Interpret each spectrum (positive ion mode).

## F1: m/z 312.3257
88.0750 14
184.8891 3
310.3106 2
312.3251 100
Ion C20H42NO+, likely [M+H]+ of C20H41NO; structure open. This scan alone may not settle the call. It comes off at 530 s.
Annotated peaks: 88.0750 C4H10NO+ | 312.3251 C20H42NO+ precursor
Ranked candidates for C20H41NO [M+H]+: N-hexadecylbutanamide, CCCCCCCCCCCCCCCCNC(=O)CCC 0.13 | N-hexadecyl-2-methylpropanamide, CCCCCCCCCCCCCCCCNC(=O)C(C)C 0.05 | none of these 0.82

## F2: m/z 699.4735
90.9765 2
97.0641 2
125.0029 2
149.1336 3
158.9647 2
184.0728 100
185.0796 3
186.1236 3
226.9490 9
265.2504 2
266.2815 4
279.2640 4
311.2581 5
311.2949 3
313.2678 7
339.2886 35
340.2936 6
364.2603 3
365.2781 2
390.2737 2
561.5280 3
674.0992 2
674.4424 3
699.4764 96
Best ion formula, uncertain: C37H68N2O8P+. It comes off at 534 s.
Annotated peaks: 184.0728 C5H15NO4P+ | 311.2581 C19H35O3+ | 339.2886 C21H39O3+ | 699.4764 C37H68N2O8P+ precursor

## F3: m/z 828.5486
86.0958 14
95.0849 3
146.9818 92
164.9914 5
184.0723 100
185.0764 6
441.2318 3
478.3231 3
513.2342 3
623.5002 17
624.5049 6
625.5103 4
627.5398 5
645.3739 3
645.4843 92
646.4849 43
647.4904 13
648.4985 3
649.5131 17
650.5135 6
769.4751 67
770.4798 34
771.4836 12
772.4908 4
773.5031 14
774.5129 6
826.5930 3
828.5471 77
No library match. No confident formula. Precursor loses C3H9N to 769.4751. By mass alone: 86.0958 C5H12N+. It comes off at 537 s.

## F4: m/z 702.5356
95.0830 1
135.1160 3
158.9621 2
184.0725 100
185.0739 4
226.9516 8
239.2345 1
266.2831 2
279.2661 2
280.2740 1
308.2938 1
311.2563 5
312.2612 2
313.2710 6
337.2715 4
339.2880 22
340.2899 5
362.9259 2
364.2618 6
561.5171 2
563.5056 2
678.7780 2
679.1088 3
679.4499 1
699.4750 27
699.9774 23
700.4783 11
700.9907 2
Composition C39H75NO7P+; not identified further. The selected precursor is its M+2 isotope peak. It comes off at 543 s.

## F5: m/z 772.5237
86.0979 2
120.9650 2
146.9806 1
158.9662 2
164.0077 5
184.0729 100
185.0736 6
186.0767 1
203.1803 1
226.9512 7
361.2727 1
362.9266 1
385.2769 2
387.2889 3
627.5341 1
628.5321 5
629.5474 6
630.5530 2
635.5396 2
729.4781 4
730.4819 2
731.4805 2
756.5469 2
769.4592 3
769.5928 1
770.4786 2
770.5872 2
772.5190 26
Best ion formula, uncertain: C43H76NNaO7P+. Likely class: Glycerophospholipids. This ion alone may not settle the call. It comes off at 544 s.
Annotated peaks: 164.0077 C2H8NNaO4P+ | 629.5474 C39H74NaO4+ | 772.5190 C43H76NNaO7P+ precursor

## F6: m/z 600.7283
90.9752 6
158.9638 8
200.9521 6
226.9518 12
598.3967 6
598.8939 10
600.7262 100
Likely inorganic or metal-containing ion. It comes off at 544 s.

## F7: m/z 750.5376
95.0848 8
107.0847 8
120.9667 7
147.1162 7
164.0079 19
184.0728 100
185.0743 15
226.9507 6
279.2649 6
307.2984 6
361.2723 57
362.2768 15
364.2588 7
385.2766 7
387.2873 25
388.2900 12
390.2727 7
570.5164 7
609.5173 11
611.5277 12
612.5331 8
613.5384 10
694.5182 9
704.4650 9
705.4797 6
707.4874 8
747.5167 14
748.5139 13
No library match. No confident formula. Precursor loses C2H8NO4P to 609.5173. It comes off at 549 s.

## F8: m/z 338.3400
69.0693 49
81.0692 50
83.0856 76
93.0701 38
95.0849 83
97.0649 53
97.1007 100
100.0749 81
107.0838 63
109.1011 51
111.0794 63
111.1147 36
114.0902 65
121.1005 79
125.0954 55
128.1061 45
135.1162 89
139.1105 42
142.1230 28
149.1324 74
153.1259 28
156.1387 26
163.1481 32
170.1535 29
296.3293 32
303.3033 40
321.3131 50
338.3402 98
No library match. No confident formula. Precursor loses NH3 to 321.3131, H2O + NH3 to 303.3033, C2H2O to 296.3293. By mass alone: 109.1011 C8H13+, 97.1007 C7H13+, 95.0849 C7H11+, 93.0701 C7H9+, 83.0856 C6H11+, 69.0693 C5H9+. It comes off at 550 s.

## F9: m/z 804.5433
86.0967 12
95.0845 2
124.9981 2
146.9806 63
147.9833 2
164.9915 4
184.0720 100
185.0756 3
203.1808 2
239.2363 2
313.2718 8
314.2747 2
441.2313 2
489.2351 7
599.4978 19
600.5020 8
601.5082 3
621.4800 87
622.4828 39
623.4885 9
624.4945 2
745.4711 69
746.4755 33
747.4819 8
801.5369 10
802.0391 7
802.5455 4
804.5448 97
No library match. No confident formula. Precursor loses C3H9N to 745.4711. By mass alone: 86.0967 C5H12N+. It comes off at 557 s.

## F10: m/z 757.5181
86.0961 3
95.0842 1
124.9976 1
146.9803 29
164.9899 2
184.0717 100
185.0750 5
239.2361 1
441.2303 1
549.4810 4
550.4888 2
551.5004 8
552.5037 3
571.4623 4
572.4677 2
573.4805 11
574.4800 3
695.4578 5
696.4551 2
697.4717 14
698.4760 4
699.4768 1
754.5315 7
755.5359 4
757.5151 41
Best ion formula, uncertain: C40H74N2O9P+. This scan alone may not settle the call. It comes off at 563 s.

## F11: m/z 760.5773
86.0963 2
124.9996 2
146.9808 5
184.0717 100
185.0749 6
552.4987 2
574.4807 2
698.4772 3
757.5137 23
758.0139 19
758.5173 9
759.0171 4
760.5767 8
Best ion formula, uncertain: C42H81NO8P+. The selected precursor is its M+2 isotope peak. It comes off at 565 s.

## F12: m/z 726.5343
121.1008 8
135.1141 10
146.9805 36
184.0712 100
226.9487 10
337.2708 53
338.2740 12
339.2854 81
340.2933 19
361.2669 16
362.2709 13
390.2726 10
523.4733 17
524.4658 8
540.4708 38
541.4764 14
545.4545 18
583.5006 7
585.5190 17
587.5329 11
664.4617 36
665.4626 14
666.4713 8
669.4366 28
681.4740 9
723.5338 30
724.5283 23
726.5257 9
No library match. No confident formula. By mass alone: 121.1008 C9H13+. It comes off at 566 s.

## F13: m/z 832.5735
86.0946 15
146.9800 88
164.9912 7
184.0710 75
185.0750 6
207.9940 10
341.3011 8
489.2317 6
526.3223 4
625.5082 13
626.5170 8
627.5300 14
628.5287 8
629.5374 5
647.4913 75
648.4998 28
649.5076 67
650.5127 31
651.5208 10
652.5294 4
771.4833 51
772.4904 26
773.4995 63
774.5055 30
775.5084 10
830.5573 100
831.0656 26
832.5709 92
Best ion formula, uncertain: C46H82NNaO8P+. The selected precursor is its M+2 isotope peak. It comes off at 570 s.

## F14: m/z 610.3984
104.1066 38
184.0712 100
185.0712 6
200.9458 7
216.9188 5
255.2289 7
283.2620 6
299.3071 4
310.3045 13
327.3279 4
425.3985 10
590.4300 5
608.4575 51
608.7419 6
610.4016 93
Best ion formula, uncertain: C35H58NNaO4P+. This scan alone may not settle the call. It comes off at 573 s.

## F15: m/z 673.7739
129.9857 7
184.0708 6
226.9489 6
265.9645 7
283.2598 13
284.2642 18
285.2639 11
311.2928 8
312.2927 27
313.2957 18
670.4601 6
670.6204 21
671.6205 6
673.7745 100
Likely inorganic or metal-containing ion. This scan alone may not settle the call. It comes off at 578 s.

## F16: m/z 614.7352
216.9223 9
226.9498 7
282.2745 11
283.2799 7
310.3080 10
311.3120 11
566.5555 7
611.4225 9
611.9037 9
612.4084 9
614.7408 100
Likely inorganic or metal-containing ion. This scan alone may not settle the call. It comes off at 587 s.

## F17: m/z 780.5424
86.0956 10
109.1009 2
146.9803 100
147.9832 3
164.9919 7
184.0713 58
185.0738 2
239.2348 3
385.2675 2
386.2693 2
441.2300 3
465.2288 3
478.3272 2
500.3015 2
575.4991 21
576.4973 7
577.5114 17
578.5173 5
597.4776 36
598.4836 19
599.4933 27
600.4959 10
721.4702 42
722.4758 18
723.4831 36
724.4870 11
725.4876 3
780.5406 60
Best ion formula, uncertain: C44H77NO8P+. The selected precursor is its M+2 isotope peak. It comes off at 588 s.

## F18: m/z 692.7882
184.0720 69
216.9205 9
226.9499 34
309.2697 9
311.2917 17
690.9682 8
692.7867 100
Likely inorganic or metal-containing ion. This scan alone may not settle the call. It comes off at 590 s.

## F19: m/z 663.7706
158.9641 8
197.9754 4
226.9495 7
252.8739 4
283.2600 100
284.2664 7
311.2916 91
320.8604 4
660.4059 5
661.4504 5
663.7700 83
Likely inorganic or metal-containing ion. This scan alone may not settle the call. It comes off at 595 s.

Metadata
Organism: Mus musculus
Acquired on: impact
Preparation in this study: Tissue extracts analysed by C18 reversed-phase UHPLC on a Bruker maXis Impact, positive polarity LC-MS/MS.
This injection: method: C18 RP-UHPLC positive maXis Impact; material: vagina; treatment: Candida colonization
